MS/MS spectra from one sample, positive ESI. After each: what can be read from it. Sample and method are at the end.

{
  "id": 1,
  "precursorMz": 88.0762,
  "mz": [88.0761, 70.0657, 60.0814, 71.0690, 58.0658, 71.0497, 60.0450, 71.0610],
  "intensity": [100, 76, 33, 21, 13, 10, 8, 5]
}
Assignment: Ion C4H10NO+, likely [M+H]+ of C4H9NO; structure open. Confidence 0.80. Eluted at 723 s.
Candidates for C4H9NO [M+H]+, with the chance of each: 2-methylazetidin-2-ol, CC1(O)CCN1: 0.04 | 3-aminobut-3-en-2-ol, C=C(N)C(C)O: 0.04 | 1-imino-2-methylpropan-2-ol, CC(C)(O)C=N: 0.03 | something else: 0.89
Fragment ions: 88.0761 = C4H10NO+ precursor | 71.0497 = C4H7O+ | 70.0657 = C4H8N+ | 60.0814 = C3H10N+ | 60.0450 = C2H6NO+ | 58.0658 = C3H8N+

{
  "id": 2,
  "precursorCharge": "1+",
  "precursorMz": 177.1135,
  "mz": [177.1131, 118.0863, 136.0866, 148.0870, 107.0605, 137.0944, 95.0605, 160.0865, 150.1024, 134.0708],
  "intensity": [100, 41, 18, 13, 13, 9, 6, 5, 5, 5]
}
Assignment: The ion is C9H13N4+. Confidence 0.96. Eluted at 726 s.
Fragment ions: 177.1131 = C9H13N4+ precursor | 160.0865 = C9H10N3+ | 150.1024 = C8H12N3+ | 148.0870 = C8H10N3+ | 137.0944 = C7H11N3+• | 136.0866 = C7H10N3+ | 134.0708 = C7H8N3+ | 107.0605 = C6H7N2+ | 95.0605 = C5H7N2+

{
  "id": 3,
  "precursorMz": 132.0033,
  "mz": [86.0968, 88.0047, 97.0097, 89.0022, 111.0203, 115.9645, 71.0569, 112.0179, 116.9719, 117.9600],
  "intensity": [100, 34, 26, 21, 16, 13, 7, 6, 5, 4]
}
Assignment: Probably not a sample metabolite as such: magnesium adduct ion, MgC4H5O2Na+. This scan alone may not settle the call. Confidence 0.90. Eluted at 726 s.

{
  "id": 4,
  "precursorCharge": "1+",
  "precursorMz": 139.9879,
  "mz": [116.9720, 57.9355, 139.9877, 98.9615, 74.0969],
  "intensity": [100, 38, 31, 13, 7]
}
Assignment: Probably not a sample metabolite as such: nickel adduct ion, NiC4H6N2+. Confidence 0.60. Eluted at 727 s.

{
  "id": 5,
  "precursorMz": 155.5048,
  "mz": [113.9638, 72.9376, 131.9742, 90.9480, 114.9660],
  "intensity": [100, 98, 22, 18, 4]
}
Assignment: Likely inorganic or metal-containing ion. Confidence 0.80. Eluted at 732 s.

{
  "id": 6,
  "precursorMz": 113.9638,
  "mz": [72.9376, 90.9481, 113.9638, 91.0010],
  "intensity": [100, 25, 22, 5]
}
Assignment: Probably not a sample metabolite as such: iron adduct ion, FeC2H4NO+. Confidence 0.97. Eluted at 732 s.

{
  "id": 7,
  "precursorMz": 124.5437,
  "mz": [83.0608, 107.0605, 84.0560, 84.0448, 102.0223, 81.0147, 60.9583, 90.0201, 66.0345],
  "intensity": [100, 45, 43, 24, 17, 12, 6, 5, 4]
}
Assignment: Unassigned. Eluted at 734 s.

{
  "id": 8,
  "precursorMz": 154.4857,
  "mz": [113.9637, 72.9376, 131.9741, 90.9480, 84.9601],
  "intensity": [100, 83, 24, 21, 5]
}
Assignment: Likely inorganic or metal-containing ion. Confidence 0.80. Eluted at 734 s.

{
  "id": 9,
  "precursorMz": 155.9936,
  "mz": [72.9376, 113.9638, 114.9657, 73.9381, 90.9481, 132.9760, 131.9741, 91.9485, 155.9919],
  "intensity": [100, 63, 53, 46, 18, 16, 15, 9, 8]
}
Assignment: Likely inorganic or metal-containing ion. Confidence 0.80. Eluted at 734 s.

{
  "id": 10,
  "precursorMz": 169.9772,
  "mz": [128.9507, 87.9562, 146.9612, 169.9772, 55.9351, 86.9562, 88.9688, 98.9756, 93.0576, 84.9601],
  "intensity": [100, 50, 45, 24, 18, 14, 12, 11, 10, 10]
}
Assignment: Likely inorganic or metal-containing ion. Confidence 0.80. Eluted at 736 s.

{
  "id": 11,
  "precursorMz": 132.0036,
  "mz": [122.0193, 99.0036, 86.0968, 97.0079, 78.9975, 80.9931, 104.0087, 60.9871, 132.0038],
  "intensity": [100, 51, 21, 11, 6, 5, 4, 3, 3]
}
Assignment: Probably not a sample metabolite as such: magnesium adduct ion, MgC4H5O2Na+. Confidence 0.94. Eluted at 738 s.

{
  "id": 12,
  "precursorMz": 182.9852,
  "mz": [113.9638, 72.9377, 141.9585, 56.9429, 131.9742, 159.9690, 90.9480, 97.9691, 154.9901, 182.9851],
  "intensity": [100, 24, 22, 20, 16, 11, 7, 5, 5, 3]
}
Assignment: Likely inorganic or metal-containing ion. Confidence 0.80. Eluted at 741 s.

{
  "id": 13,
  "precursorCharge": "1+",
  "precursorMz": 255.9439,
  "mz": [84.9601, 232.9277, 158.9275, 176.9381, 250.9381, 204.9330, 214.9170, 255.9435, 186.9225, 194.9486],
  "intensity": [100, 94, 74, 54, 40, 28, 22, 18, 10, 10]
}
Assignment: Likely inorganic or metal-containing ion. Confidence 0.80. Eluted at 741 s.

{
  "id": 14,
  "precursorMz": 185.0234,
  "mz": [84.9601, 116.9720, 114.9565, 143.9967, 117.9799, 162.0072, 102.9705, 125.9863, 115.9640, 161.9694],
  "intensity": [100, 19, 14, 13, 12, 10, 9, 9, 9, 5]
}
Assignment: Likely inorganic or metal-containing ion. Confidence 0.80. Eluted at 742 s.

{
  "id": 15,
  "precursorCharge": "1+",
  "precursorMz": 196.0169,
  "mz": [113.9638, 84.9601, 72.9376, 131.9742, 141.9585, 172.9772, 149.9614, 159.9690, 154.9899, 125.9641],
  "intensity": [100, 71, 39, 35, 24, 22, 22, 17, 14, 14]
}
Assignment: Likely inorganic or metal-containing ion. Confidence 0.80. Eluted at 742 s.

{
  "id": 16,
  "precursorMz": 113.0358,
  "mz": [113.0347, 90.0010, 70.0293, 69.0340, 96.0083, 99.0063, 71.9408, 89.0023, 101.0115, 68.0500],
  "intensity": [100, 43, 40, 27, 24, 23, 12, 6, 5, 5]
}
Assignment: Ion C4H5N2O2+, likely [M+H]+ of C4H4N2O2; structure open. Eluted at 743 s.

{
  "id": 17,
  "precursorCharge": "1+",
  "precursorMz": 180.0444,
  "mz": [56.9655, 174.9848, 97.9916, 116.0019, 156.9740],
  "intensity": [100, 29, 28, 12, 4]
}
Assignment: Probably not a sample metabolite as such: calcium adduct ion, CaC6H10N3O+. Confidence 0.59. Eluted at 744 s.

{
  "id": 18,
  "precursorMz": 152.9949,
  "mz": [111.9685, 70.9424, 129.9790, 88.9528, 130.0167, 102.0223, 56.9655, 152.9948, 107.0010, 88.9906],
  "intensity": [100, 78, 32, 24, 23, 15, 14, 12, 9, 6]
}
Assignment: Likely inorganic or metal-containing ion. Confidence 0.80. Eluted at 746 s.

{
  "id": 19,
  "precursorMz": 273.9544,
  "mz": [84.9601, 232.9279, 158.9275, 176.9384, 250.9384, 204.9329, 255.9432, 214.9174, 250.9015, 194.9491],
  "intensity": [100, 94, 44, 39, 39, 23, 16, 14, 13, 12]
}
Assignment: Likely inorganic or metal-containing ion. Confidence 0.80. Eluted at 748 s.

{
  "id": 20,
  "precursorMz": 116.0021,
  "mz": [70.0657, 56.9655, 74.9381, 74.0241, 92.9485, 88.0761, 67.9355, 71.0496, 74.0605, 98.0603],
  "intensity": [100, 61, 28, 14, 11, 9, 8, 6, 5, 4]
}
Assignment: No confident match or formula. Eluted at 749 s.

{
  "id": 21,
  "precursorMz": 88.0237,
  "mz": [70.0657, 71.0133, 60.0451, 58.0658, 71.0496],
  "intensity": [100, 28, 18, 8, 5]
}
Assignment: No annotation. Eluted at 750 s.

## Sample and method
Instrument: Q Exactive Plus
Sample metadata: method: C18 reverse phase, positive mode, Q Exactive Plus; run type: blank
Title: Universtiy of Oklahoma USA soils 2019
Keywords: soil, citizen science
Accession: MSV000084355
